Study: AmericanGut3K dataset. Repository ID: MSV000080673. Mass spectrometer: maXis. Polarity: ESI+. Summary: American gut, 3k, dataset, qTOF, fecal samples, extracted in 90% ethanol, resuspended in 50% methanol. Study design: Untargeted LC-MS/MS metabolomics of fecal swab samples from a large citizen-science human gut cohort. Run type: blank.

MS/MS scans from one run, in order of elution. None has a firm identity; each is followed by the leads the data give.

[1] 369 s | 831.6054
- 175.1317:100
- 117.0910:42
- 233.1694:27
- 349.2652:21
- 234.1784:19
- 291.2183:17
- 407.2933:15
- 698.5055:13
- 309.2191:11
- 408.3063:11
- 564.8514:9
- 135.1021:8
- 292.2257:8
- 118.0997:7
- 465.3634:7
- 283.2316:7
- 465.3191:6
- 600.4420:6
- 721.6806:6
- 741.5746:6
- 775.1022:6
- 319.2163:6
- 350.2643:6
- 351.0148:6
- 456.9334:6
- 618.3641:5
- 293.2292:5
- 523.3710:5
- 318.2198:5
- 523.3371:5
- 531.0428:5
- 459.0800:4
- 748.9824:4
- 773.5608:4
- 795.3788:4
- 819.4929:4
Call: [M+H]+ of C42H86O15; best candidate, uncertain: CC(O)COC(C)COC(C)COC(C)COC(C)COC(C)COC(C)COC(C)COC(C)COC(C)COC(C)COC(C)COC(C)COC(C)CO. Likely class: Organooxygen compounds. A better scan would help confirm this.
Possible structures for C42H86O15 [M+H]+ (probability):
  CC(O)COC(C)COC(C)COC(C)COC(C)COC(C)COC(C)COC(C)COC(C)COC(C)COC(C)COC(C)COC(C)COC(C)CO, p=0.70
  something else, p=0.30
Peaks:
  m/z 117.0910 C6H13O2+
  m/z 135.1021 C6H15O3+
  m/z 175.1317 C9H19O3+
  m/z 309.2191 C22H29O+
  m/z 407.2933 C28H39O2+
  m/z 741.5746 C39H81O12+ (C3H6O3 lost)
  m/z 773.5608 C39H81O14+ (C3H6O lost)

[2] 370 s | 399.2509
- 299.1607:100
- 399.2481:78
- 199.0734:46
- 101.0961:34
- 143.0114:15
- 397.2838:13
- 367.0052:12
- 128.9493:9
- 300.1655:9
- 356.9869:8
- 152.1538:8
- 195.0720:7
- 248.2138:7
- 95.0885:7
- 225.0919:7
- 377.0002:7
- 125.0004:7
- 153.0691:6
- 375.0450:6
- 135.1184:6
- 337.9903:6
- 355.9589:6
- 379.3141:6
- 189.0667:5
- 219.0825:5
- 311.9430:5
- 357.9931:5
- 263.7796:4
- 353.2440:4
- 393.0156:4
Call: [M+H]+ of C18H39O7P; best candidate, uncertain: Tri(butoxyethyl)phosphate, CCCCOCCOP(=O)(OCCOCCCC)OCCOCCCC. Likely class: Organic phosphoric acids and derivatives. A better scan would help confirm this.
Possible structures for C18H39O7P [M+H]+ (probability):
  Tri(butoxyethyl)phosphate, CCCCOCCOP(=O)(OCCOCCCC)OCCOCCCC, p=0.61
  tris[1-(2-methylpropoxy)ethyl] phosphate, CC(C)COC(C)OP(=O)(OC(C)OCC(C)C)OC(C)OCC(C)C, p=0.11
  something else, p=0.28
Peaks:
  m/z 101.0961 C6H13O+
  m/z 125.0004 C2H6O4P+
  m/z 153.0691 C12H9+
  m/z 189.0667 C8H14O3P+
  m/z 199.0734 C6H16O5P+
  m/z 299.1607 C12H28O6P+ (C6H12O lost)
  m/z 353.2440 C17H38O5P+ (CH2O2 lost)
  m/z 399.2481 C18H40O7P+ precursor

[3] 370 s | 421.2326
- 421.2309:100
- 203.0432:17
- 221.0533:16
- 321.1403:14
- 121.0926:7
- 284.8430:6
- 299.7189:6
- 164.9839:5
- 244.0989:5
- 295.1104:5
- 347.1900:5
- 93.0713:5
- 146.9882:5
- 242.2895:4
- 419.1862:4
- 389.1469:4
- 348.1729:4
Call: [M+Na]+ of C18H39O7P; a weak lead is Tri(butoxyethyl)phosphate, CCCCOCCOP(=O)(OCCOCCCC)OCCOCCCC or something close to it.

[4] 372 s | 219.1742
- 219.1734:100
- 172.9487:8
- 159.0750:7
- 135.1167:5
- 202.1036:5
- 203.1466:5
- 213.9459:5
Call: Ion formula probably C15H23O+. A better scan would help confirm this.

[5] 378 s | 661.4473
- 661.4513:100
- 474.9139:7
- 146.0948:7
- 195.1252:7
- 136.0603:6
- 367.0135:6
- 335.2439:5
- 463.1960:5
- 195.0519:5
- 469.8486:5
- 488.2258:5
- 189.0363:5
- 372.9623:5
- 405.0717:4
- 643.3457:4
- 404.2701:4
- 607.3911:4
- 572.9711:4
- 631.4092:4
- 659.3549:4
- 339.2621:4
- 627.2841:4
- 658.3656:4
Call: Ion formula probably C35H65O11+. A better scan would help confirm this.

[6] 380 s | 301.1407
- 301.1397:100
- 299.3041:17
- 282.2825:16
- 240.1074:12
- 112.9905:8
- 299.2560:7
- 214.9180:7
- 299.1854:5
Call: Ion formula probably C16H22NaO4+. A better scan would help confirm this.

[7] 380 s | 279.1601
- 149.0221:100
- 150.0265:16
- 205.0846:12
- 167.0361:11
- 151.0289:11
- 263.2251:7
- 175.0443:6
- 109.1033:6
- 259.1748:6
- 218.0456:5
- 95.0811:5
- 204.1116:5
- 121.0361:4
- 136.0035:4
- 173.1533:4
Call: Likely formula C16H22O4 ([M+H]+, ion C16H23O4+). A better scan would help confirm this.
Possible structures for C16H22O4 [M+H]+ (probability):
  Dibutyl phthalate, CCCCOC(=O)c1ccccc1C(=O)OCCCC, p=0.30
  Diisobutyl phthalate, CC(C)COC(=O)c1ccccc1C(=O)OCC(C)C, p=0.13
  MEHP, CCCCC(CC)COC(=O)c1ccccc1C(=O)O, p=0.03
  something else, p=0.54
Peaks:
  m/z 149.0221 C8H5O3+ (C8H18O lost)
  m/z 205.0846 C12H13O3+ (C4H10O lost)

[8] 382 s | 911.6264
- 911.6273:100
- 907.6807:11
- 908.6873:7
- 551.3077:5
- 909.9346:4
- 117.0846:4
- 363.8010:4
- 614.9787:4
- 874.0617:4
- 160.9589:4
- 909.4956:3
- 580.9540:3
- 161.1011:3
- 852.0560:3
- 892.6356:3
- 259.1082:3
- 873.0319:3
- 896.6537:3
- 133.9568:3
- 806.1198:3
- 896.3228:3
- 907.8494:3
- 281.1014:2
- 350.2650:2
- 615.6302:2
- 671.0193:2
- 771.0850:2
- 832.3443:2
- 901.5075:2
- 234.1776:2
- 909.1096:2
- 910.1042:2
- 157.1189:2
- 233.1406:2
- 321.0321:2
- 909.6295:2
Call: Ion formula probably C45H92NaO16+. Another ion of the same compound would help confirm this.

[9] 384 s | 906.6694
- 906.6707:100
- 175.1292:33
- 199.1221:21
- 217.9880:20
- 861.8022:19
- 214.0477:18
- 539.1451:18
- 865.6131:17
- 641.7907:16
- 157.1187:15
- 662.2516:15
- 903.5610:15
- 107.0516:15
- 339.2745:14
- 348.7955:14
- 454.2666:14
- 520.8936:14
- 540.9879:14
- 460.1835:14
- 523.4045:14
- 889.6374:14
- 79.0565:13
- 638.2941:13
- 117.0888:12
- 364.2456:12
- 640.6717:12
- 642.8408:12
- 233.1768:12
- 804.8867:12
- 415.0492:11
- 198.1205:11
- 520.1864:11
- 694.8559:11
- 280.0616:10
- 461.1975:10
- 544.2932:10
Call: Ion formula probably C45H96NO16+. A better scan would help confirm this. Some main peaks are unassigned, so the spectrum may be mixed.

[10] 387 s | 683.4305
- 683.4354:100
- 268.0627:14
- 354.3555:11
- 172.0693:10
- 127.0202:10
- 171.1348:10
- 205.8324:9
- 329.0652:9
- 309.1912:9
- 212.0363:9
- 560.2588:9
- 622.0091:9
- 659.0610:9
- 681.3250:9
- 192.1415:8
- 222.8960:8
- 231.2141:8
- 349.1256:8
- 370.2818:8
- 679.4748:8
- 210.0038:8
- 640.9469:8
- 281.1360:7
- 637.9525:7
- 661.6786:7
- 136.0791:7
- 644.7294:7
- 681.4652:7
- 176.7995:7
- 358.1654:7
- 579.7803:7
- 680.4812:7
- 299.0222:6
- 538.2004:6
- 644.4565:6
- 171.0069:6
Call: Ion formula probably C35H64NaO11+. Another ion of the same compound would help confirm this.

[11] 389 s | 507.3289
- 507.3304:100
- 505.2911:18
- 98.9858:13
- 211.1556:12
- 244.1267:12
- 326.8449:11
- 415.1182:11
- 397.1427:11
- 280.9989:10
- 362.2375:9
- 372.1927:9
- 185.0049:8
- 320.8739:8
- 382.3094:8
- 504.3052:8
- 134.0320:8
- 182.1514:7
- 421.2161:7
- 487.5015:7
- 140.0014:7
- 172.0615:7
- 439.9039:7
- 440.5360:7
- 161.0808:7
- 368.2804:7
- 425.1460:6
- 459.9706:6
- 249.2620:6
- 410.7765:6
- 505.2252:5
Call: Composition C27H48NaO7+; not identified further. A better scan would help confirm this.

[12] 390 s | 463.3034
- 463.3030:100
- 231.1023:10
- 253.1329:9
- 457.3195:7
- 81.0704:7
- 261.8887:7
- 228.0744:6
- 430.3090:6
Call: Ion formula probably C25H44NaO6+. Another ion of the same compound would help confirm this.

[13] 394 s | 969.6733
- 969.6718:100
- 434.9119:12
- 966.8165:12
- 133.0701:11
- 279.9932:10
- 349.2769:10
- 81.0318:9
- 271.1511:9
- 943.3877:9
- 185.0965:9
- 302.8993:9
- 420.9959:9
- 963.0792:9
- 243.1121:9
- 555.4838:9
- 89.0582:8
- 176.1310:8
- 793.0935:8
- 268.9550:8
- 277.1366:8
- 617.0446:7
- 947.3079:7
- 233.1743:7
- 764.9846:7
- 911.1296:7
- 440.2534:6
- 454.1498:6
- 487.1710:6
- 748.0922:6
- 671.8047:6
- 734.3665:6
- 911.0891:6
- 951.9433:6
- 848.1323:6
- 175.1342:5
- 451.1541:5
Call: Ion formula probably C48H98NaO17+. Another ion of the same compound would help confirm this.

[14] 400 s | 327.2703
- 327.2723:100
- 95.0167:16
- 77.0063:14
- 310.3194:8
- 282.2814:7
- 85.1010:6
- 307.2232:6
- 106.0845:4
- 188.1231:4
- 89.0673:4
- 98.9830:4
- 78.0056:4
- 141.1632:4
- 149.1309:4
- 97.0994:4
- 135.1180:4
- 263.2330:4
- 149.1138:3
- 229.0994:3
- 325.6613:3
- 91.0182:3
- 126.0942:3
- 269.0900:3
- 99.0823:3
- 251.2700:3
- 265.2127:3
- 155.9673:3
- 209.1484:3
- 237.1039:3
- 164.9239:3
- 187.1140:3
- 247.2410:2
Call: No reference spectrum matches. Formula: undetermined. By mass alone: 141.1632 C10H21+, 85.1010 C6H13+.

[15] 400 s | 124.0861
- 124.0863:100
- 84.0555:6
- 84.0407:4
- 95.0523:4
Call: Composition C6H10N3+; not identified further. A better scan would help confirm this.

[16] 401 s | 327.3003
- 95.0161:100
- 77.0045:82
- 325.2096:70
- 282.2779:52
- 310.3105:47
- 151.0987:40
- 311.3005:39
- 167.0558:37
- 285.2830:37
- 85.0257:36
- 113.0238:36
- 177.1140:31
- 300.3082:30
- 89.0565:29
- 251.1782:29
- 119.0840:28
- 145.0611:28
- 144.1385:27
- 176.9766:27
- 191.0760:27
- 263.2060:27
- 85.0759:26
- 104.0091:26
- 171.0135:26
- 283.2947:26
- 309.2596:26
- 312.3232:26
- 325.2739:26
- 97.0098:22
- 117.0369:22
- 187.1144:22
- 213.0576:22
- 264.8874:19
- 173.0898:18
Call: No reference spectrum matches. Formula: undetermined. Neutral losses: CH3NO to 282.2779. By mass alone: 144.1385 C8H18NO+, 113.0238 C5H5O3+, 85.0759 C4H9N2+.
